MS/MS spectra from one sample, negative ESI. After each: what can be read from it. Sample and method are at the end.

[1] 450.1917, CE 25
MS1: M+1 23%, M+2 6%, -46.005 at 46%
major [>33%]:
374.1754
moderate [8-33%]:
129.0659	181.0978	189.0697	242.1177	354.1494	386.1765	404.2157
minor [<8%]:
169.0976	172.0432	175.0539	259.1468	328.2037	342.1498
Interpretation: Ion formula probably C18H32N3O8S-. tR 1.2 min.
Annotated peaks: 404.2157 = C18H32N2O8-•; 374.1754 = C16H28N3O5S- (C2H4O3 lost); 354.1494 = C16H24N3O4S- (C2H8O4 lost); 342.1498 = C15H24N3O4S- (C3H8O4 lost); 189.0697 = C7H13N2O2S-; 181.0978 = C9H13N2O2-; 175.0539 = C6H11N2O2S-; 172.0432 = C7H10NO2S-; 169.0976 = C8H13N2O2-; 129.0659 = C5H9N2O2-

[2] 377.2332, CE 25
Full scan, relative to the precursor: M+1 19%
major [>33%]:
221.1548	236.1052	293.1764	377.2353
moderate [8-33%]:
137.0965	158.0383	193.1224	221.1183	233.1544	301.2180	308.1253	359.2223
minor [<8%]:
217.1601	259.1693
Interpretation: Precursor loses H2O to 359.2223. Tentative formulas, best first: C22H33O5- (58% of fragment height). The first would be C22H34O5 as [M-H]-. If C22H33O5-: assigned ions: 359.2223 C22H31O4-, 301.2180 C20H29O2-, 293.1764 C17H25O4-, 259.1693 C17H23O2-, 233.1544 C15H21O2-, 221.1548 C14H21O2-, 221.1183 C13H17O3-, 217.1601 C15H21O-, 193.1224 C12H17O2-, 137.0965 C9H13O-. tR 1.3 min.

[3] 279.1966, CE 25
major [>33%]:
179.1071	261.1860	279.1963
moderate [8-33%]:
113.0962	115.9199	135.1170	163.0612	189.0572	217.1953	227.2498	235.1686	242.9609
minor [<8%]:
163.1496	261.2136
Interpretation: Tentatively the lipid FA 17:3;O (C17H28O3, [M-H]-). The spectrum may be mixed. tR 1.3 min.
Annotated peaks: 279.1963 = precursor; 261.1860 = C17H25O2- (H2O lost); 217.1953 = C16H25- (CH2O3 lost); 179.1071 = C11H15O2- (C6H12O lost); 163.1496 = C12H19- (C5H8O3 lost); 135.1170 = C10H15- (C7H12O3 lost); 113.0962 = C7H13O- (C10H14O2 lost)

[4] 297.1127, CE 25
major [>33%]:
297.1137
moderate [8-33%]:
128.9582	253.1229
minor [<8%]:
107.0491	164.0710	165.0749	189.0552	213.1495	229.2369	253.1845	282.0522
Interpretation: Ion formula probably C18H17O4-. This scan alone may not settle the call. The spectrum may be mixed. tR 1.3 min.

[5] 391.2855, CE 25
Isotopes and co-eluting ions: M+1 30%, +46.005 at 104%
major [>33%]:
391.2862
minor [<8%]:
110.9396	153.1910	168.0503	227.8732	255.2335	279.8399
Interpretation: Ion formula probably C24H39O4-. tR 1.3 min.

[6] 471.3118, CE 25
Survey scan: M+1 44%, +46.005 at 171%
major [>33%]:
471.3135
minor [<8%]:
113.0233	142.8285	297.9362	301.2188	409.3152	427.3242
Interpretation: Ion formula probably C29H43O5-. This scan alone may not settle the call. tR 1.3 min.

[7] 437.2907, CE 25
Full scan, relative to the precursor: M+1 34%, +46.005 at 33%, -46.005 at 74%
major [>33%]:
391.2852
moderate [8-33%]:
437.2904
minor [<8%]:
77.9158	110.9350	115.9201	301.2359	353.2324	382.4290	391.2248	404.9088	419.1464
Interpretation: Composition C25H41O6-; not identified further. This scan alone may not settle the call. tR 1.3 min.
Annotated peaks: 437.2904 = precursor; 391.2852 = C24H39O4- (CH2O2 lost); 353.2324 = C20H33O5- (C5H8O lost)

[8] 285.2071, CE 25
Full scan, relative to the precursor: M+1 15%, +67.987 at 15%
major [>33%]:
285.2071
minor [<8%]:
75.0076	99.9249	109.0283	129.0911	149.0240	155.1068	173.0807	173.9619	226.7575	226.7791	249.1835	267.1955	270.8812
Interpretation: Ion C16H29O4-, likely [M-H]- of C16H30O4; structure open. tR 1.2 min.

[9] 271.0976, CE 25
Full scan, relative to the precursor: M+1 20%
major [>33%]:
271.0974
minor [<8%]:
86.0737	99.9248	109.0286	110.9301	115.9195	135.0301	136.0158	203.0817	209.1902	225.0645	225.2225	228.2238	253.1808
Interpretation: Ion formula probably C16H15O4-. tR 1.4 min.

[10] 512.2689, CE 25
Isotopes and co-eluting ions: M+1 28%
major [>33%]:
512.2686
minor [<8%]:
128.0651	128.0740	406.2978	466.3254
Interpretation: Ion formula probably C26H42NO7S-. tR 1.2 min.

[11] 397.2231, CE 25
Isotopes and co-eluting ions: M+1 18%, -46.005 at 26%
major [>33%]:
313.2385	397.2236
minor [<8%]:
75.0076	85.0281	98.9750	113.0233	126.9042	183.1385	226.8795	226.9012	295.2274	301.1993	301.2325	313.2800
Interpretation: Tentative formulas, best first: C21H33O7- (42% of fragment height). tR 1.4 min.

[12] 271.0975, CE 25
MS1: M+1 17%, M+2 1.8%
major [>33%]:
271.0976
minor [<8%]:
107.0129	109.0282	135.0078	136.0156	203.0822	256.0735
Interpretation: [M-H]- of C16H16O4; best candidate, uncertain: Angolensin (r), COc1ccc(C(C)C(=O)c2ccc(O)cc2O)cc1. Class: Stilbenes. tR 1.3 min.
Annotated peaks: 271.0976 = precursor; 256.0735 = C15H12O4-•; 136.0156 = C7H4O3-•
Possible structures for C16H16O4 [M-H]- (probability): Angolensin (r), COc1ccc(C(C)C(=O)c2ccc(O)cc2O)cc1: 0.60; not listed: 0.40

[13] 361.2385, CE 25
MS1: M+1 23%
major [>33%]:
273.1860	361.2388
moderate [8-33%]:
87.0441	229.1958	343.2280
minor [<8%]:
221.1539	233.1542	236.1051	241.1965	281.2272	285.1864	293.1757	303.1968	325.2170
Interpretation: Ion C22H33O4-, likely [M-H]- of C22H34O4; structure open. Class: Fatty Acyls. tR 1.3 min.
Annotated peaks: 361.2388 = precursor; 343.2280 = C22H31O3- (H2O lost); 325.2170 = C22H29O2- (2 H2O lost); 303.1968 = C19H27O3- (C3H6O lost); 293.1757 = C17H25O4- (C5H8 lost); 285.1864 = C19H25O2- (C3H8O2 lost); 281.2272 = C21H29- (CH4O4 lost); 273.1860 = C18H25O2- (C4H8O2 lost); 241.1965 = C18H25- (C4H8O4 lost); 236.1051 = C13H16O4-•; 233.1542 = C15H21O2- (C7H12O2 lost); 229.1958 = C17H25- (C5H8O4 lost); 221.1539 = C14H21O2- (C8H12O2 lost)

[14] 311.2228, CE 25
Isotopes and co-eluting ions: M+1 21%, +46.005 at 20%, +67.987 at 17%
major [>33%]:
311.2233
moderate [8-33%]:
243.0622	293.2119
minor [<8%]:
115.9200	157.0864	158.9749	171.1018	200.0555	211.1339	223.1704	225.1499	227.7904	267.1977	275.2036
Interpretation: Ion C18H31O4-, likely [M-H]- of C18H32O4; structure open. Class: Fatty Acyls. This scan alone may not settle the call. tR 1.2 min.
Annotated peaks: 311.2233 = precursor; 293.2119 = C18H29O3- (H2O lost); 225.1499 = C13H21O3- (C5H10O lost); 223.1704 = C14H23O2- (C4H8O2 lost); 211.1339 = C12H19O3- (C6H12O lost); 171.1018 = C9H15O3- (C9H16O lost); 157.0864 = C8H13O3- (C10H18O lost)

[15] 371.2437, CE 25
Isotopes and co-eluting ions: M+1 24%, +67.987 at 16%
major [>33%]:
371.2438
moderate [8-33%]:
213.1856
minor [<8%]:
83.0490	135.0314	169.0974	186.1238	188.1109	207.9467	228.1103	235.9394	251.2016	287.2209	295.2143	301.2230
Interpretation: Ion formula probably C20H35O6-. This ion alone may not settle the call. tR 1.2 min.
Annotated peaks: 371.2438 = precursor; 251.2016 = C16H27O2- (C4H8O4 lost); 213.1856 = C13H25O2- (C7H10O4 lost)

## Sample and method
Organism or sample type: Mus musculus
MS platform: Thermo Q Exactive Plus Orbitrap
Study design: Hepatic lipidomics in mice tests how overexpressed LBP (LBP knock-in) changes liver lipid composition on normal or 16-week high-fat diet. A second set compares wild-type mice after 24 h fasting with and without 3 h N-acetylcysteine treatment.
Sample: treatment: 24 h fasting, no NAC; material: liver; method: negative mode, reversed phase C18; genotype: wild type
Study: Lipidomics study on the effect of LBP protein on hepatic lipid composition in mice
